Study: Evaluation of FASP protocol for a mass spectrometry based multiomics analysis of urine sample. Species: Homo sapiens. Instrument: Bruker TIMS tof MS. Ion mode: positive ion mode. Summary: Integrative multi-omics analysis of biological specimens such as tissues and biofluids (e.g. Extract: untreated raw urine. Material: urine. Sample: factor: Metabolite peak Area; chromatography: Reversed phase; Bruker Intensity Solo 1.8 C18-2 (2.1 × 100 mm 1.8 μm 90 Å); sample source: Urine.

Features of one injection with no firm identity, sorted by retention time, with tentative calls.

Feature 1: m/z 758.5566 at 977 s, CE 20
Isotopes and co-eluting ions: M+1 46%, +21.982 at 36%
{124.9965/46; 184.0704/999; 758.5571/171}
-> Probably PC 34:2, C42H80NO8P, as [M+H]+. This scan alone may not settle the call.
Peak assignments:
- 184.0704 C5H15NO4P+
- 758.5571 C42H81NO8P+ precursor

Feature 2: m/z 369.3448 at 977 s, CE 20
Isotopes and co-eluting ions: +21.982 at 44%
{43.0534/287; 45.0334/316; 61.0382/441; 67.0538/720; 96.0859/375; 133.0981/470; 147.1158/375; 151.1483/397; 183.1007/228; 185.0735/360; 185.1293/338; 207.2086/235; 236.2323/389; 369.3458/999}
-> Ion formula probably C27H45+. This scan alone may not settle the call.

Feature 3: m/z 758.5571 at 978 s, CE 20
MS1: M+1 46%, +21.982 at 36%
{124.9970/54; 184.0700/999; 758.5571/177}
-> Ion formula probably C42H81NO8P+. Class: Glycerophospholipids. This scan alone may not settle the call.

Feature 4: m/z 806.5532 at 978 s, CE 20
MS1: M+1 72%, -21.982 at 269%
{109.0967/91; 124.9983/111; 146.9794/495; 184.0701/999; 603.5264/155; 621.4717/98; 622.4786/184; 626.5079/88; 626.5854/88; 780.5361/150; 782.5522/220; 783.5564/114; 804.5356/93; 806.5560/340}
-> Tentatively the lipid PC 38:7 (C46H78NO8P, [M+H]+). The selected precursor is its M+2 isotope peak.

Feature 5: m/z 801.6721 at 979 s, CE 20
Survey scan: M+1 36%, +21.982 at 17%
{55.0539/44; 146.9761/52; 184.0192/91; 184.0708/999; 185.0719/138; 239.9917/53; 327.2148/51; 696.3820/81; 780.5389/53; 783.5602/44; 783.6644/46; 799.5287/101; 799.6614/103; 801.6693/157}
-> Tentatively the lipid SM 41:2;O2 (C46H91N2O6P, [M+H]+). The selected precursor is its M+2 isotope peak.

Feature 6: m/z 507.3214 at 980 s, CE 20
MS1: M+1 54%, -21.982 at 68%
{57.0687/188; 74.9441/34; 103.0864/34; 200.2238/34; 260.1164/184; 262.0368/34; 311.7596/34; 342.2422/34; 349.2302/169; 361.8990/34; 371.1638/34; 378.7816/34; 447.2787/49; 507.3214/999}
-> Fragments with one fitting formula: 103.0864 C4H11N2O+, 57.0687 C4H9+.

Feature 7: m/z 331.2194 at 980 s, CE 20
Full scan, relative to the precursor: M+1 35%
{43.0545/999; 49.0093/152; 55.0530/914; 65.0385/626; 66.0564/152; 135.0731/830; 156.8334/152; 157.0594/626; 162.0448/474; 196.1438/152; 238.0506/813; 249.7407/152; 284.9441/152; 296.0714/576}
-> Fragments with one fitting formula: 55.0530 C4H7+, 43.0545 C3H7+.

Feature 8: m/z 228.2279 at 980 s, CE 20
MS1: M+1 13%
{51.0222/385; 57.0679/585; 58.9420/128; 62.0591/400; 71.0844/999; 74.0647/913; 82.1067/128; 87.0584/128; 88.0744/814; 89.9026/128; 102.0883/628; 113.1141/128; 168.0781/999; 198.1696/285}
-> The ion is C14H30NO+. This scan alone may not settle the call. Much of the strong signal is not assigned to this ion.

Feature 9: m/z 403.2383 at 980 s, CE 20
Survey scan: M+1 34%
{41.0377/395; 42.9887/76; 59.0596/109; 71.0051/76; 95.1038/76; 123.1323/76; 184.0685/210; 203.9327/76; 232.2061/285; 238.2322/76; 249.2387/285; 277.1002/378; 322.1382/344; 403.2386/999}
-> Fragments with one fitting formula: 59.0596 C2H7N2+, 41.0377 C3H5+.

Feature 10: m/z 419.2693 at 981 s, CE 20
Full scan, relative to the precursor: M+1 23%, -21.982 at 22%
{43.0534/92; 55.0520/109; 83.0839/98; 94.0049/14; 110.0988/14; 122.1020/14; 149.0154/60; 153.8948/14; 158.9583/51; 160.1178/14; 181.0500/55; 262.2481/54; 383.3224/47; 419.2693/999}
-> Fragments with one fitting formula: 83.0839 C6H11+, 55.0520 C4H7+, 43.0534 C3H7+.

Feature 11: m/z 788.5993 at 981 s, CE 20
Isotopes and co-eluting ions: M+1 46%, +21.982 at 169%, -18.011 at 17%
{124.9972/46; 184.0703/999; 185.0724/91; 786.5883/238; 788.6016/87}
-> Ion formula probably C44H85NO8P+. The selected precursor is its M+2 isotope peak.

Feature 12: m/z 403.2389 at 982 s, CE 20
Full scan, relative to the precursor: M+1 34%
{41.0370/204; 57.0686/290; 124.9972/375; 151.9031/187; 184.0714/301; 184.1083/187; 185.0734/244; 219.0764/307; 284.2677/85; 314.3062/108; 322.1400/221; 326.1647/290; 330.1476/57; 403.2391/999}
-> Fragments with one fitting formula: 57.0686 C4H9+, 41.0370 C3H5+.

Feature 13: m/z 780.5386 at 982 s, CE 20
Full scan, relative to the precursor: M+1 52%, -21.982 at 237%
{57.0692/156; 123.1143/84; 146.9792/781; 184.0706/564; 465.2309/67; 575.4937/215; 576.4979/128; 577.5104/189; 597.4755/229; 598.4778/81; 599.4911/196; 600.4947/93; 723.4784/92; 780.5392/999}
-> The ion is C42H80NNaO8P+. Class: Glycerophospholipids. This scan alone may not settle the call.
Peak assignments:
- 57.0692 C4H9+
- 780.5392 C42H80NNaO8P+ precursor

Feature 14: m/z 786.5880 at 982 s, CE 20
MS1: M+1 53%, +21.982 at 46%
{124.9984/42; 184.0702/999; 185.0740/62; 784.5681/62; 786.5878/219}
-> Ion formula probably C44H85NO8P+. This scan alone may not settle the call.
Peak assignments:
- 124.9984 C2H6O4P+
- 184.0702 C5H15NO4P+
- 786.5878 C44H85NO8P+ precursor

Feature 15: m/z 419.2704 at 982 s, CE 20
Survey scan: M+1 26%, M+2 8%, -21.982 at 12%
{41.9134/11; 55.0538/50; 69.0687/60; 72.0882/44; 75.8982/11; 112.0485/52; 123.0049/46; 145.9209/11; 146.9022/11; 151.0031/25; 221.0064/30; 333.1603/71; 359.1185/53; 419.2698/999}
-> Fragments with one fitting formula: 69.0687 C5H9+, 55.0538 C4H7+.

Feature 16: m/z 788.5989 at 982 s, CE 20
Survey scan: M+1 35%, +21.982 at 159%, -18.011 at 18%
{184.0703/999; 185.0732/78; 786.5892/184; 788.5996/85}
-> Ion formula probably C44H85NO8P+. The selected precursor is its M+2 isotope peak.

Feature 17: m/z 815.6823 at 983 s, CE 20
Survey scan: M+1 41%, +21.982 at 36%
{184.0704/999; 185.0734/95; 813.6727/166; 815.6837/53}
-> Tentatively the lipid SM 42:2;O2 (C47H93N2O6P, [M+H]+). The selected precursor is its M+2 isotope peak.

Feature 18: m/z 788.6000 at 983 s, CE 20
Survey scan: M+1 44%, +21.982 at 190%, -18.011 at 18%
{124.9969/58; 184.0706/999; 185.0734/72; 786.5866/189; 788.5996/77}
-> Ion formula probably C44H85NO8P+. Class: Glycerophospholipids. The selected precursor is its M+2 isotope peak.

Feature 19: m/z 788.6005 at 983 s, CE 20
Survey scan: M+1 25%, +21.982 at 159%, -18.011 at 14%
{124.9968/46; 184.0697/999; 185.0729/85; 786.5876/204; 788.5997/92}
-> Ion formula probably C44H85NO8P+. The selected precursor is its M+2 isotope peak.

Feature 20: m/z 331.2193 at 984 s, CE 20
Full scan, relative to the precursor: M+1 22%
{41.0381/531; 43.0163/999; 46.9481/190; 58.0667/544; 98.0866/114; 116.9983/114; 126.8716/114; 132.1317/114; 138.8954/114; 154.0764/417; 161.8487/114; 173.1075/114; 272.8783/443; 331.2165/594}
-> Fragments with one fitting formula: 58.0667 C3H8N+, 43.0163 C2H3O+, 41.0381 C3H5+.

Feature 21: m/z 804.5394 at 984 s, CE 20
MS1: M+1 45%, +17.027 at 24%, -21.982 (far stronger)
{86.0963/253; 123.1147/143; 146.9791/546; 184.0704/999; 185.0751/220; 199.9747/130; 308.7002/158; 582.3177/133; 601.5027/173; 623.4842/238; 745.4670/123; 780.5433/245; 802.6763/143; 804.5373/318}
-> Ion formula probably C46H79NO8P+. This scan alone may not settle the call.
Peak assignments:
- 86.0963 C5H12N+
- 123.1147 C9H15+
- 184.0704 C5H15NO4P+
- 582.3177 C30H49NO8P+

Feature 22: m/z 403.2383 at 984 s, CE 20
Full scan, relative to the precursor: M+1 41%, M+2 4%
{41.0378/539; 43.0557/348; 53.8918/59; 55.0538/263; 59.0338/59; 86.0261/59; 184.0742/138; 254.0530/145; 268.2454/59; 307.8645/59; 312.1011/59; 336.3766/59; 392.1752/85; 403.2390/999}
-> Fragments with one fitting formula: 55.0538 C4H7+, 43.0557 C3H7+, 41.0378 C3H5+.

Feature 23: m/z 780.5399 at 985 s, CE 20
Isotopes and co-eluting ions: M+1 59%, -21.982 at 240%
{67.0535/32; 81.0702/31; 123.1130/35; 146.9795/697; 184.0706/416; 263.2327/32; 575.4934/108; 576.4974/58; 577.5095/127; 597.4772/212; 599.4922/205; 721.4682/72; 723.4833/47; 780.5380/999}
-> The ion is C42H80NNaO8P+. Class: Glycerophospholipids. This scan alone may not settle the call.
Peak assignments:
- 67.0535 C5H7+
- 81.0702 C6H9+
- 721.4682 C39H71NaO8P+ loss of C3H9N
- 723.4833 C39H73NaO8P+ loss of C3H7N

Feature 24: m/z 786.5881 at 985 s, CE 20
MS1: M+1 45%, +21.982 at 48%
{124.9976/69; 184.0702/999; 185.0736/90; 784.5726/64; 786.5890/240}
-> The ion is C44H85NO8P+. Class: Glycerophospholipids. This scan alone may not settle the call.
Peak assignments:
- 124.9976 C2H6O4P+
- 184.0702 C5H15NO4P+
- 786.5890 C44H85NO8P+ precursor

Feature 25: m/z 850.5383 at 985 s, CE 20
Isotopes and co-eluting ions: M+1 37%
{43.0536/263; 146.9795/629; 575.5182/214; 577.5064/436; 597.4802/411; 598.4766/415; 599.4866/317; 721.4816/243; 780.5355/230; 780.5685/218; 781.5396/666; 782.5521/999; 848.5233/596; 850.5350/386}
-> Ion formula probably C48H78NNaO8P+. This ion alone may not settle the call.

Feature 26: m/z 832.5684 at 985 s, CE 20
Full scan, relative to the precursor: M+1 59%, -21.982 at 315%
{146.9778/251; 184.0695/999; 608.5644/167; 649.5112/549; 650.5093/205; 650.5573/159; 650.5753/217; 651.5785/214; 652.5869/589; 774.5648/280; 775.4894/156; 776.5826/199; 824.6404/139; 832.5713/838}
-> Ion formula probably C46H84NNaO8P+. This ion alone may not settle the call.
Peak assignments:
- 774.5648 C44H82NNaO6P+ loss of C2H2O2
- 832.5713 C46H84NNaO8P+ precursor

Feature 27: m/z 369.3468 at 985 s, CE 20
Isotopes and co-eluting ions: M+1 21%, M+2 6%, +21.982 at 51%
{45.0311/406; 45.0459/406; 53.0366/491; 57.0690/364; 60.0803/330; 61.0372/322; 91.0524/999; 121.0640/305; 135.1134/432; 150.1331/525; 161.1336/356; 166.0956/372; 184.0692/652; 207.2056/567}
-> Ion formula probably C27H45+. This scan alone may not settle the call. Much of the strong signal is not assigned to this ion.

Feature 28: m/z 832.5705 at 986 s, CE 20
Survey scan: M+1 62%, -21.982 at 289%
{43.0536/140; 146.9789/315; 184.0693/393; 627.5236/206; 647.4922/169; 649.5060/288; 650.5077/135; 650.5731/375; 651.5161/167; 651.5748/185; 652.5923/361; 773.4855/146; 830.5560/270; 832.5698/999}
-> Ion formula probably C46H84NNaO8P+. This ion alone may not settle the call.
Peak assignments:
- 43.0536 C3H7+
- 832.5698 C46H84NNaO8P+ precursor

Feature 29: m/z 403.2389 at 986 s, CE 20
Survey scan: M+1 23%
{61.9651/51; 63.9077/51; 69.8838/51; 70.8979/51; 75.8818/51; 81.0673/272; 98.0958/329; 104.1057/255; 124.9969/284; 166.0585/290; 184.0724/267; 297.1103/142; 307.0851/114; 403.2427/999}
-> Fragments with one fitting formula: 104.1057 C5H14NO+, 98.0958 C6H12N+.
